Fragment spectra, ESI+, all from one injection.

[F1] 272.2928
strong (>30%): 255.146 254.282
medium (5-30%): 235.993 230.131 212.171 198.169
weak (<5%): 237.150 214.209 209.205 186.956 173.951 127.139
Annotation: The ion is C17H38NO+. Retention time: 68.9 min.

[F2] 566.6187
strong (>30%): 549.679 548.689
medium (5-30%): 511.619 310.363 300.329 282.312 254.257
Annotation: The ion is C38H80NO+. A better scan would help confirm this. Retention time: 68.9 min.

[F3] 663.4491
strong (>30%): 551.327 [C34H48O4P+] 495.264 [C30H40O4P+]
medium (5-30%): 607.389 [C38H56O4P+ (loss of C4H8)] 439.202 [C26H32O4P+]
weak (<5%): 663.458 [C42H64O4P+ (precursor)] 340.357
Annotation: Likely Tris(2,4-di-tert-butylphenyl)phosphate, CC(C)(C)c1ccc(OP(=O)(Oc2ccc(C(C)(C)C)cc2C(C)(C)C)Oc2ccc(C(C)(C)C)cc2C(C)(C)C)c(C(C)(C)C)c1 or a close isomer (C42H63O4P, [M+H]+). Retention time: 68.9 min.
Structure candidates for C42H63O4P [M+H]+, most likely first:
0.40 Tris(2,4-di-tert-butylphenyl)phosphate, CC(C)(C)c1ccc(OP(=O)(Oc2ccc(C(C)(C)C)cc2C(C)(C)C)Oc2ccc(C(C)(C)C)cc2C(C)(C)C)c(C(C)(C)C)c1
0.04 tris(3,5-ditert-butylphenyl) phosphate, CC(C)(C)c1cc(OP(=O)(Oc2cc(C(C)(C)C)cc(C(C)(C)C)c2)Oc2cc(C(C)(C)C)cc(C(C)(C)C)c2)cc(C(C)(C)C)c1
0.56 none of these

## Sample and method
Sample origin: Homo sapiens
Acquired on: LTQ Orbitrap Velos
Study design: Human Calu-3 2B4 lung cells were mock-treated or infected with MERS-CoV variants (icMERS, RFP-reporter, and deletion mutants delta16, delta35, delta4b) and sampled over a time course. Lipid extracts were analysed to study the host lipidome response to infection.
This injection: method: lipidomics, positive mode; treatment: MERS-CoV delta16 mutant infection; material: Calu-3 2B4 cells; time: 7 hours
Project: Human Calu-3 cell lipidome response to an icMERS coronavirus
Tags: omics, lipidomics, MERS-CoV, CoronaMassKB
